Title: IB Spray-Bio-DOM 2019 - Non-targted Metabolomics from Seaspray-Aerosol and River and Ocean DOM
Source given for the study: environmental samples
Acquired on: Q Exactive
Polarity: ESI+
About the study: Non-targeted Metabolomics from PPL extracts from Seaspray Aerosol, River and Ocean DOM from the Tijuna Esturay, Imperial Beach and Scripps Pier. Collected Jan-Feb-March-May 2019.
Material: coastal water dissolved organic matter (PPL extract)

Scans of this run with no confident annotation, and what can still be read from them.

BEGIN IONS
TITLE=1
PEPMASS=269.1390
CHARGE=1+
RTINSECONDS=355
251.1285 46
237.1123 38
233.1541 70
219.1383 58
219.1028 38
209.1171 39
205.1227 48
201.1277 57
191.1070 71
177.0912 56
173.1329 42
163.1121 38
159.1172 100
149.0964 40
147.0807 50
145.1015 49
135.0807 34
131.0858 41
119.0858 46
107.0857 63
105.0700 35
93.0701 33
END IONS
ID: Tentative composition C14H21O5+. A better scan would help confirm this. Confidence 0.86.
Peak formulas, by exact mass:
251.1285: C14H19O4+ (H2O lost)
237.1123: C13H17O4+ (CH4O lost)
219.1028: C13H15O3+ (CH6O2 lost)
209.1171: C12H17O3+ (C2H4O2 lost)
205.1227: C13H17O2+ (CH2O2 + H2O lost)
191.1070: C12H15O2+ (C2H6O3 lost)
177.0912: C11H13O2+ (C3H8O3 lost)
173.1329: C13H17+ (CH4O5 lost)
163.1121: C11H15O+
159.1172: C12H15+
149.0964: C10H13O+
147.0807: C10H11O+
145.1015: C11H13+
135.0807: C9H11O+
131.0858: C10H11+
119.0858: C9H11+
107.0857: C8H11+
105.0700: C8H9+
93.0701: C7H9+

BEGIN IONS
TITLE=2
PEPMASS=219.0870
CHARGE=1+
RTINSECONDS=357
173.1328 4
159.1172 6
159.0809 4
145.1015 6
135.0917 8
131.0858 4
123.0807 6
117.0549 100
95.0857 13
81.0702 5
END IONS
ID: Fragments with one fitting formula: 135.0917 C8H11N2+, 117.0549 C5H9O3+, 81.0702 C6H9+. Formula candidates: C9H15O6+ (54% of fragment height). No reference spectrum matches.

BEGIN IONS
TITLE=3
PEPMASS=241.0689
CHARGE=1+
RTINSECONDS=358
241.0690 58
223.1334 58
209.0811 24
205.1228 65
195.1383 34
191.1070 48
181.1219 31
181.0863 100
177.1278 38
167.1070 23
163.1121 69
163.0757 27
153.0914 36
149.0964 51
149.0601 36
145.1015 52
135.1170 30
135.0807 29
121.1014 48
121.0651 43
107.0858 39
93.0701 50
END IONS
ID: No confident formula. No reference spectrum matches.

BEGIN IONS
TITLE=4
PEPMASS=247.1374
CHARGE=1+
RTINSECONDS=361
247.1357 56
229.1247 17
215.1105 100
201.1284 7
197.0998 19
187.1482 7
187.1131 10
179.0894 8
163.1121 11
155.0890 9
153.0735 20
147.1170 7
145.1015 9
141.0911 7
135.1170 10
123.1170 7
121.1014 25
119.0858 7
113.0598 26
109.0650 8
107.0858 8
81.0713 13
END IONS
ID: Ion C12H23O3S+, likely [M+H]+ of C12H22O3S; structure open. Confidence 0.70.
Peak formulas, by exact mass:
247.1357: precursor
215.1105: C11H19O2S+ (CH4O lost)
197.0998: C11H17OS+ (CH6O2 lost)
179.0894: C11H15S+ (CH8O3 lost)
163.1121: C11H15O+ (CH8O2S lost)
155.0890: C9H15S+ (C3H8O3 lost)
153.0735: C9H13S+ (C3H10O3 lost)
147.1170: C11H15+
145.1015: C11H13+
141.0911: C8H13O2+
135.1170: C10H15+
123.1170: C9H15+
121.1014: C9H13+
119.0858: C9H11+
113.0598: C6H9O2+
109.0650: C7H9O+
107.0858: C8H11+

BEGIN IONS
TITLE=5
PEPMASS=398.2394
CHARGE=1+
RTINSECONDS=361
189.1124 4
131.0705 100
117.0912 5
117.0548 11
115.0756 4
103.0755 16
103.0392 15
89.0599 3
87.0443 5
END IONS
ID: Ion C17H36NO9+, likely [M+NH4]+ of C17H32O9; structure open. Confidence 0.73.
Peak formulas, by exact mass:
189.1124: C9H17O4+
131.0705: C6H11O3+
117.0912: C6H13O2+
117.0548: C5H9O3+
103.0755: C5H11O2+
103.0392: C4H7O3+
87.0443: C4H7O2+

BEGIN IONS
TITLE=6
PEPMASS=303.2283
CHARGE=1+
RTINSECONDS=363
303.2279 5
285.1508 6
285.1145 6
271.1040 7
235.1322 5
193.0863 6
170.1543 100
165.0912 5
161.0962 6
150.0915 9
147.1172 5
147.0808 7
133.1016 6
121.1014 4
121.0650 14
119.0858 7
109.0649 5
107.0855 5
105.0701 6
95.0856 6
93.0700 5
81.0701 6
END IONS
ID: Tentative composition C15H31N2O4+. This ion alone may not settle the call. Confidence 0.57.
Peak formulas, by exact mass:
303.2279: precursor
170.1543: C10H20NO+
165.0912: C10H13O2+
161.0962: C11H13O+
150.0915: C9H12NO+
147.1172: C11H15+
147.0808: C10H11O+
133.1016: C10H13+
121.1014: C9H13+
121.0650: C8H9O+
119.0858: C9H11+
109.0649: C7H9O+
107.0855: C8H11+
105.0701: C8H9+
95.0856: C7H11+
93.0700: C7H9+
81.0701: C6H9+

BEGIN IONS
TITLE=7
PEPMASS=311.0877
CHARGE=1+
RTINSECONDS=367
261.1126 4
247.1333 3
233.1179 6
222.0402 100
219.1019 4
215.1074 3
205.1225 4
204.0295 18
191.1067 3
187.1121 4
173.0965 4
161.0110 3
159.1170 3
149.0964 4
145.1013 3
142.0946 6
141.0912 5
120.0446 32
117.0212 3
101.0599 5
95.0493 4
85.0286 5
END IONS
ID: Tentative composition C13H15N2O7+. Confidence 0.72.
Peak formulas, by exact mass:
222.0402: C10H8NO5+ (C3H7NO2 lost)
204.0295: C10H6NO4+
120.0446: C7H6NO+
101.0599: C5H9O2+
95.0493: C6H7O+
85.0286: C4H5O2+

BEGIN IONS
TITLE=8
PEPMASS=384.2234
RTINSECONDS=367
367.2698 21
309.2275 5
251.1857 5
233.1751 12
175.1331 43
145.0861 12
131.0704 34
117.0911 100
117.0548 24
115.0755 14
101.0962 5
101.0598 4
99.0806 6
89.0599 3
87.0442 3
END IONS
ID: Ion C16H34NO9+, likely [M+NH4]+ of C16H30O9; structure open. A better scan would help confirm this. Confidence 0.70.
Peak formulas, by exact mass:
309.2275: C15H33O6+ (CHNO3 lost)
251.1857: C12H27O5+
233.1751: C12H25O4+
175.1331: C9H19O3+
145.0861: C7H13O3+
131.0704: C6H11O3+
117.0911: C6H13O2+
117.0548: C5H9O3+
115.0755: C6H11O2+
101.0962: C6H13O+
101.0598: C5H9O2+
99.0806: C6H11O+
